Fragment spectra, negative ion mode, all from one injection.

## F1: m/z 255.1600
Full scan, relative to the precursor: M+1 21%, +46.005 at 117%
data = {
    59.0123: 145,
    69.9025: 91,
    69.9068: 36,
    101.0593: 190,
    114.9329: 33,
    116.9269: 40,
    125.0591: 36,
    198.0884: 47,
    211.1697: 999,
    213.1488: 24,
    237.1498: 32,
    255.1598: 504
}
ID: C14H23O4-; most likely C14H24O4 as [M-H]-. No structure assigned. Retention time: 88 s. CE 21.5.
Assigned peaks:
255.1598 = C14H23O4- (precursor)
211.1697 = C13H23O2- (loss of CO2)

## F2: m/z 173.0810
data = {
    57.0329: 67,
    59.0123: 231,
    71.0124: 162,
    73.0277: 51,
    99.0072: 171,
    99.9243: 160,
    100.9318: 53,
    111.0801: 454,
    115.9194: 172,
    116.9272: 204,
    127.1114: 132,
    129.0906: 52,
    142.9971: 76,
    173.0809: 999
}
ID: Likely inorganic or metal-containing ion. This scan alone may not settle the call. The spectrum may be mixed. Retention time: 82 s. CE 21.5.

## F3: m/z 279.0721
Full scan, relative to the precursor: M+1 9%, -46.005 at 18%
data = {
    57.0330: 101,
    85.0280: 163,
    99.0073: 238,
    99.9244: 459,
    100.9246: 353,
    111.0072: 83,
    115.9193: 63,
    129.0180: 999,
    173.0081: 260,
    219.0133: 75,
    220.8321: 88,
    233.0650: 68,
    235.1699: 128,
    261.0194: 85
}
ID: Composition C10H15O9-; not identified further. Retention time: 85 s. CE 21.5.

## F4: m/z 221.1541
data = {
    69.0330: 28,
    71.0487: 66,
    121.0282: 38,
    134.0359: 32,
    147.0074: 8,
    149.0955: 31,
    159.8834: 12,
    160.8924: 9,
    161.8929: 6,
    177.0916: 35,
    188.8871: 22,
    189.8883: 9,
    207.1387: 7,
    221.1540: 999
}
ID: Ion formula probably C14H21O2-. Possibly formed in the source. The spectrum may be mixed. Retention time: 82 s. CE 21.5.

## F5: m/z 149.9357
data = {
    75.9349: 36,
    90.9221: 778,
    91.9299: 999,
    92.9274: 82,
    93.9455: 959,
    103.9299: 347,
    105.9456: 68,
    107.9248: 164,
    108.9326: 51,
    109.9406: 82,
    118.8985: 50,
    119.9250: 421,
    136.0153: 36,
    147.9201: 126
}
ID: Likely inorganic or metal-containing ion. Retention time: 84 s. CE 21.5.

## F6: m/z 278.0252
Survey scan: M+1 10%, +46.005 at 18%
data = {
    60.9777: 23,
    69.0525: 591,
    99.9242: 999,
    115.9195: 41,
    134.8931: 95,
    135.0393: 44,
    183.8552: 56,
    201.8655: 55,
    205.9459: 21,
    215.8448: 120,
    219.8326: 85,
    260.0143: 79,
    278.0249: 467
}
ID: Likely inorganic or metal-containing ion. Retention time: 88 s. CE 21.5.

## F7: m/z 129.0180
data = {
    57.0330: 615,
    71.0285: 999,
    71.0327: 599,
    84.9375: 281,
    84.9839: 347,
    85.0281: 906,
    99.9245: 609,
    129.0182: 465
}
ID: Likely inorganic or metal-containing ion. This scan alone may not settle the call. The spectrum may be mixed. Retention time: 82 s. CE 21.5.

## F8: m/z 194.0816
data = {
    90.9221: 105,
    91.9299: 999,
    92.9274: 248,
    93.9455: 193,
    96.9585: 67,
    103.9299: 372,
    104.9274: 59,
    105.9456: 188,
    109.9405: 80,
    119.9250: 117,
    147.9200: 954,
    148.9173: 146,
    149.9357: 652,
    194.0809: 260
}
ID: Likely inorganic or metal-containing ion. The spectrum may be mixed. Retention time: 87 s. CE 21.5.

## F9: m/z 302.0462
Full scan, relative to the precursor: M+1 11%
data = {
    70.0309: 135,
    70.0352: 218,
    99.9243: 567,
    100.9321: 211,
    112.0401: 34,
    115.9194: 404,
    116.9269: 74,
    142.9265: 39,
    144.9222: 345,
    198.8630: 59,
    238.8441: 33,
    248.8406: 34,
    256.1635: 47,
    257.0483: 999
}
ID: Likely inorganic or metal-containing ion. Retention time: 83 s. CE 21.5.

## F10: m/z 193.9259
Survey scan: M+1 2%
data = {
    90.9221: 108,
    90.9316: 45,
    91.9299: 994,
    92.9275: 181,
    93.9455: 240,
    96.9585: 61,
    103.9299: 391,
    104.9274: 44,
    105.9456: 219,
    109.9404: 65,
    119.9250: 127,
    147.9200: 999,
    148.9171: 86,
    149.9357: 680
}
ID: Likely inorganic or metal-containing ion. Retention time: 86 s. CE 21.5.

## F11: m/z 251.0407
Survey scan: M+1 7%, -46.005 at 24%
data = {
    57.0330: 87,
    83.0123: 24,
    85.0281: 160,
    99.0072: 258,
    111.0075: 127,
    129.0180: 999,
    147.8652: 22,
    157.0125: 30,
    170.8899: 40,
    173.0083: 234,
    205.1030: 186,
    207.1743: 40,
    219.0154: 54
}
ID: Composition C8H11O9-; not identified further. Retention time: 83 s. CE 21.5.

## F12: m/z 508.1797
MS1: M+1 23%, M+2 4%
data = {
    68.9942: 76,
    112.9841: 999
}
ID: Ion formula probably C22H31NNaO11-. This ion alone may not settle the call. Retention time: 86 s. CE 21.5.

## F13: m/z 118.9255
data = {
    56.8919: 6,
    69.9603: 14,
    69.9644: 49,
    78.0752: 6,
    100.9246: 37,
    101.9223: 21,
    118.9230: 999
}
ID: Likely inorganic or metal-containing ion. This scan alone may not settle the call. The spectrum may be mixed. Retention time: 85 s. CE 21.5.

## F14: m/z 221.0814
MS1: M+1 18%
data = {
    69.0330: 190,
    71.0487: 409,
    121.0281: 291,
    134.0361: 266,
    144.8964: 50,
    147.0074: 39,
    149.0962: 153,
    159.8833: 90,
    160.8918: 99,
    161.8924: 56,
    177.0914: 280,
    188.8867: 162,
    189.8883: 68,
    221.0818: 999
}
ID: Tentatively Monobutyl phthalate, CCCCOC(=O)c1ccccc1C(=O)O (C12H14O4, [M-H]-). Retention time: 84 s. CE 21.5.

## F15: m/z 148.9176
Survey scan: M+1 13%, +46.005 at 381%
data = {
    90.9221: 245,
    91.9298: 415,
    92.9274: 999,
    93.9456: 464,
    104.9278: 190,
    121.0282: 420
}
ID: Likely inorganic or metal-containing ion. Retention time: 86 s. CE 21.5.

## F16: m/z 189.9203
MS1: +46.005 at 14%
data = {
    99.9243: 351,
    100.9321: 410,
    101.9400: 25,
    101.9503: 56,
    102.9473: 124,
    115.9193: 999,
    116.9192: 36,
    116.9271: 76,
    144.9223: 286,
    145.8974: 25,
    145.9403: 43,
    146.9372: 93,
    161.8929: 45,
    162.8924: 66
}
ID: Likely inorganic or metal-containing ion. Retention time: 88 s. CE 21.5.

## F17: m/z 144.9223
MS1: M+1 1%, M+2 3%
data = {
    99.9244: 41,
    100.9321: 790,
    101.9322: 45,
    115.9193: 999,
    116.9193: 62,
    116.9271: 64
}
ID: Likely inorganic or metal-containing ion. Retention time: 88 s. CE 21.5.

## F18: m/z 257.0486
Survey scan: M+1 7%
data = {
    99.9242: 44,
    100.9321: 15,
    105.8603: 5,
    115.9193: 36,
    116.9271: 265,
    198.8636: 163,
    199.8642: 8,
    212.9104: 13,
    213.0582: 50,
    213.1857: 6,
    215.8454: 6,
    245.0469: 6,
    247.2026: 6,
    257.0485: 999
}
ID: Likely inorganic or metal-containing ion. Retention time: 83 s. CE 21.5.

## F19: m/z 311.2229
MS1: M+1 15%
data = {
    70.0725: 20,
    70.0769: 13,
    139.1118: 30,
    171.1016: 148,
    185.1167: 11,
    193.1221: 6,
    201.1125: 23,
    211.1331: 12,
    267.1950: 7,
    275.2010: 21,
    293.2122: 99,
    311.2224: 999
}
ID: Composition C18H31O4-; not identified further. This scan alone may not settle the call. Retention time: 83 s. CE 21.5.
Assigned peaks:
311.2224 = C18H31O4- (precursor)
293.2122 = C18H29O3- (loss of H2O)
275.2010 = C18H27O2- (loss of 2 H2O)
211.1331 = C12H19O3-
201.1125 = C10H17O4-
171.1016 = C9H15O3-
139.1118 = C9H15O-

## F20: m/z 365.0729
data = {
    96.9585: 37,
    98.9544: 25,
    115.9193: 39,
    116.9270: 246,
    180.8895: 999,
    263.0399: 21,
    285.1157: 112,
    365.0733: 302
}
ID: Likely inorganic or metal-containing ion. Retention time: 85 s. CE 21.5.

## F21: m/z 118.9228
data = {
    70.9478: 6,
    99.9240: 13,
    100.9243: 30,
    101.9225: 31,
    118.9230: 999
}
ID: Likely inorganic or metal-containing ion. The spectrum may be mixed. Retention time: 88 s. CE 21.5.

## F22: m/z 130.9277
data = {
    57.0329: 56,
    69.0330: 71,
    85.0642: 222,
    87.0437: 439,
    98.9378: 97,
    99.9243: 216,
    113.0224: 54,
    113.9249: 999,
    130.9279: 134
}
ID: Likely inorganic or metal-containing ion. The spectrum may be mixed. Retention time: 85 s. CE 21.5.

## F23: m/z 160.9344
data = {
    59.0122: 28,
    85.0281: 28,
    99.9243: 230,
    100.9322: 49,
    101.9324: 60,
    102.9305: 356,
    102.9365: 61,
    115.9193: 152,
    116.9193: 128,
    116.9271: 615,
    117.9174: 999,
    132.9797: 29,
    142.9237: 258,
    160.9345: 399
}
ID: Likely inorganic or metal-containing ion. The spectrum may be mixed. Retention time: 82 s. CE 21.5.

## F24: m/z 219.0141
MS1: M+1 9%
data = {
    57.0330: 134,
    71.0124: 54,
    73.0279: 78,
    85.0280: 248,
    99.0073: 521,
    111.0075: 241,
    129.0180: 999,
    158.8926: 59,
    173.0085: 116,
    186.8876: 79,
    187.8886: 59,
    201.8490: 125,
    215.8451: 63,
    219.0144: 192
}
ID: Ion formula probably C7H7O8-. Retention time: 85 s. CE 21.5.

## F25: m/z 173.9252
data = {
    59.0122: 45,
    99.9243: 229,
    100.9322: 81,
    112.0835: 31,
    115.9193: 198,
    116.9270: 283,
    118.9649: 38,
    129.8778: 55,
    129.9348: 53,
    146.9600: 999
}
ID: Likely inorganic or metal-containing ion. Retention time: 85 s. CE 21.5.

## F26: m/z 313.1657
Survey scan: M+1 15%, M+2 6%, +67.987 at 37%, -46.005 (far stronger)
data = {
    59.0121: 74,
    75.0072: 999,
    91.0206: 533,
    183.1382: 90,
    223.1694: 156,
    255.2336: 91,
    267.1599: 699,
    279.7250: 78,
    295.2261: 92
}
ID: Ion formula probably C16H25O6-. Retention time: 81 s. CE 21.5.

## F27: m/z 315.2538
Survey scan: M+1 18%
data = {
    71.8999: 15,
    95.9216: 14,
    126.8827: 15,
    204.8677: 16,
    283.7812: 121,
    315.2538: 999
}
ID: Ion formula probably C18H35O4-. Retention time: 89 s. CE 21.5.

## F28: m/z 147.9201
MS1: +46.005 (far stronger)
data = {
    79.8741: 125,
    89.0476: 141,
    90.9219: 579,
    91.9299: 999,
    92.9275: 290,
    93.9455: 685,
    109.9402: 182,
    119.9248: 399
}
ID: Likely inorganic or metal-containing ion. Retention time: 82 s. CE 21.5.

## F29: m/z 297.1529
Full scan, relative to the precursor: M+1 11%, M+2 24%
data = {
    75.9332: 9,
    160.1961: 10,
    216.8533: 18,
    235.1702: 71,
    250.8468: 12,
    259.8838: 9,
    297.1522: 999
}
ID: Ranked ion formulas (unconfirmed): C16H25O3S-, score 0.10. Retention time: 86 s. CE 21.5.

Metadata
Species: Solanum lycopersicum
Instrument: Thermo Q Exactive Plus Orbitrap
Strain: Moneymaker
Method: C30 reversed phase, negative mode
Material: roots
Extract: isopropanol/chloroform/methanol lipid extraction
Treatment: hypoxia (48 h waterlogging)
Data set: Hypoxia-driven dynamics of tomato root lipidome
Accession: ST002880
